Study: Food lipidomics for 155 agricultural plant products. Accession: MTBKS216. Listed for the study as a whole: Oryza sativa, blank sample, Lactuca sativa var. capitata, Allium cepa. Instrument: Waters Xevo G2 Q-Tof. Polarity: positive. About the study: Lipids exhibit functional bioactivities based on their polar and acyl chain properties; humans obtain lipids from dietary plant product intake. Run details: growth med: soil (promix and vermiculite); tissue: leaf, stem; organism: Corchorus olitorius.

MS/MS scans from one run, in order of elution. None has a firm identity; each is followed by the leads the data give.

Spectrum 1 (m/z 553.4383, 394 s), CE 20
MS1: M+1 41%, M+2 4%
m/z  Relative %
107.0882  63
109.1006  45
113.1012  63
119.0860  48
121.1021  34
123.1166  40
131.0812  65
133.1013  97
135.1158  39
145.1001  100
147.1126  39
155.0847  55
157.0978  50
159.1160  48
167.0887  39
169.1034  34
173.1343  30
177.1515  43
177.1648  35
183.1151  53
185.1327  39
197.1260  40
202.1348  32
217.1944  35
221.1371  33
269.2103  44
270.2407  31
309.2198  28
Main product ions: 159.1160 C12H15+, 155.0847 C12H11+, 133.1013 C10H13+, 119.0860 C9H11+. Tentative composition C40H57O+. Some main peaks are unassigned, so the spectrum may be mixed.

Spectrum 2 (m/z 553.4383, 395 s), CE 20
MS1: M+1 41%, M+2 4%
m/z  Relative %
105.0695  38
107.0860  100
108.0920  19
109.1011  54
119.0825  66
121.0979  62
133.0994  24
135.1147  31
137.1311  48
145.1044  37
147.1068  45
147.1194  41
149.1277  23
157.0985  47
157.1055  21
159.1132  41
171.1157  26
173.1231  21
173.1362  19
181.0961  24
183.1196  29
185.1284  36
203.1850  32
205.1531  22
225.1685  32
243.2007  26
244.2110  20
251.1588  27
Tentative composition C40H57O+. This scan alone may not settle the call. Some main peaks are unassigned, so the spectrum may be mixed.

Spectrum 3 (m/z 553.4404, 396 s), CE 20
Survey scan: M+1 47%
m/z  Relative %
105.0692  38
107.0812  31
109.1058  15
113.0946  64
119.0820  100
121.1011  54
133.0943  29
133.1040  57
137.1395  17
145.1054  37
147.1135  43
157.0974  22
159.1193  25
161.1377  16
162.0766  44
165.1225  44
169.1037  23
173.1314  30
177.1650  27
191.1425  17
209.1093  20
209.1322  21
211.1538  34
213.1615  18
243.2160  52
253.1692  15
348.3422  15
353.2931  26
Tentative composition C40H57O+. This scan alone may not settle the call. Some main peaks are unassigned, so the spectrum may be mixed.

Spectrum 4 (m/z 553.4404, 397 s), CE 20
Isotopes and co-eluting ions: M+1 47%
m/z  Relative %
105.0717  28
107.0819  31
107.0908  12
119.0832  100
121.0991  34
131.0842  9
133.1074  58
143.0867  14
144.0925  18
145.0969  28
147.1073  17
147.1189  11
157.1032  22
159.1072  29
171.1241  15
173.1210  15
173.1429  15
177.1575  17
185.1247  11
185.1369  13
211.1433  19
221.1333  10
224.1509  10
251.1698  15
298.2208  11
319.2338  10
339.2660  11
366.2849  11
Tentative composition C40H57O+. This scan alone may not settle the call. Some main peaks are unassigned, so the spectrum may be mixed.

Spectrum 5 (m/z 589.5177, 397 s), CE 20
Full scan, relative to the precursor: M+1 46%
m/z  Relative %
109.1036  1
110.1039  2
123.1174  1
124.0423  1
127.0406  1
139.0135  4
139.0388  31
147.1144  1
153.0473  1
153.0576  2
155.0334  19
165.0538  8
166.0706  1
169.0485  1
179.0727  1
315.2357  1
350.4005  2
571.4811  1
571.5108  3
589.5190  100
Tentative composition C38H69O4+.

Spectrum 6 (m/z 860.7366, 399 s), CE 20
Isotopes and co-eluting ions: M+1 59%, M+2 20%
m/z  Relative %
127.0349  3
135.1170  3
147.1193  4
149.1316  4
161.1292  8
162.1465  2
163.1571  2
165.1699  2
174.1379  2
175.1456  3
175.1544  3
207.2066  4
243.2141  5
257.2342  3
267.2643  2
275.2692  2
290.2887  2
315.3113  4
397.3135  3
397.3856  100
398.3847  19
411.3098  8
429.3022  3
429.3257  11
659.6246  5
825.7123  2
Fragment formulas: 411.3098 C24H43O5+, 149.1316 C11H17+. The ion is C53H98NO7+.

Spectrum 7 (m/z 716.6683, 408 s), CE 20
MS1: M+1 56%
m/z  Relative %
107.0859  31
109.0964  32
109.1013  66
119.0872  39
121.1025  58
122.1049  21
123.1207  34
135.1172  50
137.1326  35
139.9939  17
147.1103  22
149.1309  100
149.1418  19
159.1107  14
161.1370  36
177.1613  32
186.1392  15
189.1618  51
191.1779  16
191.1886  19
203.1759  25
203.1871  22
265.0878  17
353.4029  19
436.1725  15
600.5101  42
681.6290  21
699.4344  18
Small ions: 137.1326 C10H17+, 109.1013 C8H13+, 107.0859 C8H11+.

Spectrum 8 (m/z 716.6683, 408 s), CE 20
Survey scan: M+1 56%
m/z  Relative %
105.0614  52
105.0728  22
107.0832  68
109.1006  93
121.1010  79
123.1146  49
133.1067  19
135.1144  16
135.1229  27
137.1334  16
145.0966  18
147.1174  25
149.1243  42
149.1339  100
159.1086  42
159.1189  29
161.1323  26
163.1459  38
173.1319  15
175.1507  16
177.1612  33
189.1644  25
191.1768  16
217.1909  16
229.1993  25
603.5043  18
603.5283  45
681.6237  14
Small ions: 161.1323 C12H17+, 147.1174 C11H15+, 109.1006 C8H13+.

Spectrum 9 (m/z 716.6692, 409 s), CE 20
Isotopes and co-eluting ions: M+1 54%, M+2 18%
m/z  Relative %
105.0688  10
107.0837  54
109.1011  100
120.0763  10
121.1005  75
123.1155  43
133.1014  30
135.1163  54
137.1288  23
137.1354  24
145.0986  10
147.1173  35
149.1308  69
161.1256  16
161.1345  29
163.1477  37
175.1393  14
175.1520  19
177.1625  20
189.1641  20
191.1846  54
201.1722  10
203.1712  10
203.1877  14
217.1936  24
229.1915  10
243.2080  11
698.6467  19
Small ions: 163.1477 C12H19+, 147.1173 C11H15+, 109.1011 C8H13+.

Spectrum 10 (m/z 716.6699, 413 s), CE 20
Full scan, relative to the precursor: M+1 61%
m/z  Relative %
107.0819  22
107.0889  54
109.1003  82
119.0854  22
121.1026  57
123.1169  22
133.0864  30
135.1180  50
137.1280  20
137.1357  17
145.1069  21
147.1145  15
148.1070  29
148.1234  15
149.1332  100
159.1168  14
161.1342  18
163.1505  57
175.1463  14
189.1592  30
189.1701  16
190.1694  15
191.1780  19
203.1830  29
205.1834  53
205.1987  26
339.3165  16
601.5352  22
Small ions: 149.1332 C11H17+, 133.0864 C6H13O3+, 109.1003 C8H13+. Possible markers: 133.0864 (polyethylene glycol unit).

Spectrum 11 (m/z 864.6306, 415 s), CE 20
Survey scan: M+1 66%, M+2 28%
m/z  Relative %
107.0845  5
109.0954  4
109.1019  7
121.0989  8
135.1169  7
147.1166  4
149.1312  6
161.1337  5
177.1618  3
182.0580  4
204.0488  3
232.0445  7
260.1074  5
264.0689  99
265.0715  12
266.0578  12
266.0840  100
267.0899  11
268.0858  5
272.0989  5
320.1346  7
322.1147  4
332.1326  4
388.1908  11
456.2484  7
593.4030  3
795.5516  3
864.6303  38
Small ions: 109.1019 C8H13+.

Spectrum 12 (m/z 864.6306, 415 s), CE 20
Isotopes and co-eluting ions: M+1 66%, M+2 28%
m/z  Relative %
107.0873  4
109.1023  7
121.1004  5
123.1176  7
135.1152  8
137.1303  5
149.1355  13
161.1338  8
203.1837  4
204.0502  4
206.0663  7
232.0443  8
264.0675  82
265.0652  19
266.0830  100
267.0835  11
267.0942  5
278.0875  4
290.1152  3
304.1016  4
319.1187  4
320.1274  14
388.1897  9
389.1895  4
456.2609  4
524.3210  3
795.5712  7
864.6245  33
Small ions: 123.1176 C9H15+.

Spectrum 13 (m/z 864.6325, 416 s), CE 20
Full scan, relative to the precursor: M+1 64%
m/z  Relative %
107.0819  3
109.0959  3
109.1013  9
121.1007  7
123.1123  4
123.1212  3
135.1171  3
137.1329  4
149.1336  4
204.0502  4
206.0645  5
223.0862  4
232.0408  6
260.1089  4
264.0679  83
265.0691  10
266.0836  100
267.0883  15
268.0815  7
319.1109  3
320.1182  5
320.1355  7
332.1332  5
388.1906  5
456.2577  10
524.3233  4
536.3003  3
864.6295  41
Small ions: 109.1013 C8H13+.

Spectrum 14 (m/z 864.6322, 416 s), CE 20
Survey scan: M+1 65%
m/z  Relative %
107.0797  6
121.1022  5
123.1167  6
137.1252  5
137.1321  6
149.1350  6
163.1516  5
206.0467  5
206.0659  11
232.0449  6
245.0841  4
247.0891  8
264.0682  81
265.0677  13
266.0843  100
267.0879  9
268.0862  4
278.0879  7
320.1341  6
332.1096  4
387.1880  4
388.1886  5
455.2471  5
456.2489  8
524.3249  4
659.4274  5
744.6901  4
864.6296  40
Small ions: 137.1321 C10H17+, 123.1167 C9H15+.

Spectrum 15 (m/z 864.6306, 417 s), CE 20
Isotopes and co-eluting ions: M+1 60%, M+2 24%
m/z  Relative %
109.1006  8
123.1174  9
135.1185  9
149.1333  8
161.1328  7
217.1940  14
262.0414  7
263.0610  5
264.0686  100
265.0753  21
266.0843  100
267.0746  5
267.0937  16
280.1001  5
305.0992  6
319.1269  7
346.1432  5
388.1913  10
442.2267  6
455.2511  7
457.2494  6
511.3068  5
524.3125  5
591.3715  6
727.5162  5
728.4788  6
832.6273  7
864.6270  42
Small ions: 149.1333 C11H17+, 123.1174 C9H15+, 109.1006 C8H13+.
